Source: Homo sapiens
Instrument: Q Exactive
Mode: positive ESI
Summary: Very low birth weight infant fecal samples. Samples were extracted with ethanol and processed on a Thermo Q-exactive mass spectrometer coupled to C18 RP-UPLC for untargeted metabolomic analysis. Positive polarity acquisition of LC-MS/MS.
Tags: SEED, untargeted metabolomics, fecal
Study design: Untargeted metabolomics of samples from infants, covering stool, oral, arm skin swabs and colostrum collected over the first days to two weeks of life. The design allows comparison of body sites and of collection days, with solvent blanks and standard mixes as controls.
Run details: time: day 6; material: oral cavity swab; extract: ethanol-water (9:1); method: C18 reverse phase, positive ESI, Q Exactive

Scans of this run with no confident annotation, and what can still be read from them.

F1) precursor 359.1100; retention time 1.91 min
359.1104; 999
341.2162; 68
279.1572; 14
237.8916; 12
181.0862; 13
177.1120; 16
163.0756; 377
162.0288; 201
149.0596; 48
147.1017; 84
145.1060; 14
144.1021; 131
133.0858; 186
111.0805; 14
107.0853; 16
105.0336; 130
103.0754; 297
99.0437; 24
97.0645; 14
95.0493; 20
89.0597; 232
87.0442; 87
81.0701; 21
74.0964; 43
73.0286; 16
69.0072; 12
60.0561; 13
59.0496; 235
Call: Small ions: 89.0597 C4H9O2+, 87.0442 C4H7O2+, 81.0701 C6H9+, 74.0964 C4H12N+, 59.0496 C3H7O+. Possible markers: 89.0597 (polyethylene glycol unit). No formula scored well. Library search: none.

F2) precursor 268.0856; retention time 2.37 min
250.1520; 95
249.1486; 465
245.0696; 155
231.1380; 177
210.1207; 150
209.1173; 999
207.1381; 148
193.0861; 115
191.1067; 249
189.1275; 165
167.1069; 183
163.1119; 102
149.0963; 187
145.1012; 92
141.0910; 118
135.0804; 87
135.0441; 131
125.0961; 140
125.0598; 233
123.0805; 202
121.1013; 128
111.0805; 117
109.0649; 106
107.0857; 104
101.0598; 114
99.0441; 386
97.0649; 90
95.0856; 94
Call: Small ions: 121.1013 C9H13+, 107.0857 C8H11+, 95.0856 C7H11+. No formula scored well. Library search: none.

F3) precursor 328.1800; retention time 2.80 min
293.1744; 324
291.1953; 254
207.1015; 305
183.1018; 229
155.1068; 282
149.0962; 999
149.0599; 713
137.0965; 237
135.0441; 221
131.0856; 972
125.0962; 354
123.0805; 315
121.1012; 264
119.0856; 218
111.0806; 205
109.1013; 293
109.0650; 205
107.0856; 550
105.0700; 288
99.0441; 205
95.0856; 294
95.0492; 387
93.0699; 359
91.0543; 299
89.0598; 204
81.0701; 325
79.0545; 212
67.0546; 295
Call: Small ions: 131.0856 C10H11+, 107.0856 C8H11+, 93.0699 C7H9+, 91.0543 C7H7+, 81.0701 C6H9+. Possible markers: 91.0543 (benzyl or tropylium). No formula scored well. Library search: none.
